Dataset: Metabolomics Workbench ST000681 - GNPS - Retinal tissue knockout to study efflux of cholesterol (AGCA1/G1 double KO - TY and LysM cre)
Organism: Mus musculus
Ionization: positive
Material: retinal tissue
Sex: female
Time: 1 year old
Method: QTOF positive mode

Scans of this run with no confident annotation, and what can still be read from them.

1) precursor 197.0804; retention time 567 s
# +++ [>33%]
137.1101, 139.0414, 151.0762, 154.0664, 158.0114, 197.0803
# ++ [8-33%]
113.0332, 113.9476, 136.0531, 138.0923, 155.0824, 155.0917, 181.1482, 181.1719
Mass differences fit CH2O2 to 151.0762. Best ion formula, uncertain: C10H13O4+. Much of the strong signal is not assigned to this ion.

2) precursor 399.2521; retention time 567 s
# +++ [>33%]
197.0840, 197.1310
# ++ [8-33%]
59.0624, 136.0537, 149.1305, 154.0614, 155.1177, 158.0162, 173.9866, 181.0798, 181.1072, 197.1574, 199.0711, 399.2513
No formula scored well. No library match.

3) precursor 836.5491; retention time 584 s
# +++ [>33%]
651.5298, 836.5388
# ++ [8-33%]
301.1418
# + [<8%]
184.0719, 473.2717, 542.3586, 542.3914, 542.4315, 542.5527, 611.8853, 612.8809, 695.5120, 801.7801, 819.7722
Best ion formula, uncertain: C46H79NO10P+. A better scan would help confirm this. Estimated probability 0.60.

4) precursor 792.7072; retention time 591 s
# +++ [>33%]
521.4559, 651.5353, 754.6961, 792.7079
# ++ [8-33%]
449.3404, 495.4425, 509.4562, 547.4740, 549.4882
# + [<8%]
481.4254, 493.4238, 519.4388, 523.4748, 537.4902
The ion is C49H94NO6+. Estimated probability 0.97.

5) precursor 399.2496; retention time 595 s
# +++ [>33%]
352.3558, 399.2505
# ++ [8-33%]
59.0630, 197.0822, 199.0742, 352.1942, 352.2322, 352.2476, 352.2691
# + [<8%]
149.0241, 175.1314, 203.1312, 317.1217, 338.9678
Best ion formula, uncertain: C18H40O7P+. Much of the strong signal is not assigned to this ion.

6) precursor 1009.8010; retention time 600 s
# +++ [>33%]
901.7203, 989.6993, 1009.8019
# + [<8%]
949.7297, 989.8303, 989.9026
Best ion formula, uncertain: C65H105N2O6+. This ion alone may not settle the call.

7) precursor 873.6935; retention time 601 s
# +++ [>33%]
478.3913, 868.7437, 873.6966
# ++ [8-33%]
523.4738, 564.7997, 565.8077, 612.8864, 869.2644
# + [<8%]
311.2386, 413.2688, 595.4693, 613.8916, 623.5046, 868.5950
The ion is C55H94NaO6+. This ion alone may not settle the call. Much of the strong signal is not assigned to this ion.

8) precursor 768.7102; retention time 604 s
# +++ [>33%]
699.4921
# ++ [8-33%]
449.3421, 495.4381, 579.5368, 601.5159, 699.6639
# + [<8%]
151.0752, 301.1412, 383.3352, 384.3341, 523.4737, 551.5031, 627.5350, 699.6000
Best ion formula, uncertain: C47H94NO6+. Much of the strong signal is not assigned to this ion.

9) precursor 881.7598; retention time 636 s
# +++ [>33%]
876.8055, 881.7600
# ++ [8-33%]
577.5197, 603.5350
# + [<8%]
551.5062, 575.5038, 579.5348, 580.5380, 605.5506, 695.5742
Best ion formula, uncertain: C55H102NaO6+. Likely class: Glycerolipids. Estimated probability 0.84.

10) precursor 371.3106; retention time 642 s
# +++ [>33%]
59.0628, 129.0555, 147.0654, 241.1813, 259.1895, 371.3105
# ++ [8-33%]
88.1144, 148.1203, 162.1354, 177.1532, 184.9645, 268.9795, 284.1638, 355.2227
Small ions: 129.0555 C6H9O3+. No formula scored well. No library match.

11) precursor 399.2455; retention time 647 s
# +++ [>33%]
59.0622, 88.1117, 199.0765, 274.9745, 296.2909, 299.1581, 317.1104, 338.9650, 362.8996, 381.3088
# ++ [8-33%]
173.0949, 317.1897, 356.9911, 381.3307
Small ions: 88.1117 C5H14N+. No formula scored well. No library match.

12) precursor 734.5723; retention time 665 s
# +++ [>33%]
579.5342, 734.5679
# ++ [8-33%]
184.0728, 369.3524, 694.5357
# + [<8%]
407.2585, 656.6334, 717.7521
Likely formula C40H80NO8P ([M+H]+, ion C40H81NO8P+). Likely class: Glycerophospholipids. Estimated probability 0.97.
Ranked candidates for C40H80NO8P [M+H]+: CCCCCCCCCCCCCCCCC(=O)OCC(COP(=O)(O)OCCNC)OC(=O)CCCCCCCCCCCCCCCC: 30% | PE-NMe(16:0/18:0), CCCCCCCCCCCCCCCCCC(=O)OC(COC(=O)CCCCCCCCCCCCCCC)COP(=O)(O)OCCNC: 3% | none of these: 67%

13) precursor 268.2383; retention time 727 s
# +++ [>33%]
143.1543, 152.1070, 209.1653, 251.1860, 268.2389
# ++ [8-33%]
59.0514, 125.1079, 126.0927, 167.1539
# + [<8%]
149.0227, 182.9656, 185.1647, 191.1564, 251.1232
Mass differences fit C3H9N to 209.1653. Small ions: 143.1543 C8H19N2+, 126.0927 C7H12NO+, 125.1079 C7H13N2+. No formula scored well. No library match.

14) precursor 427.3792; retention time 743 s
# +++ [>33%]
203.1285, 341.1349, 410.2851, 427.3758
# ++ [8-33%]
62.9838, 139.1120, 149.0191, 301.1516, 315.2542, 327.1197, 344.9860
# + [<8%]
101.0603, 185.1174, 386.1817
Likely formula C26H50O4 ([M+H]+, ion C26H51O4+).
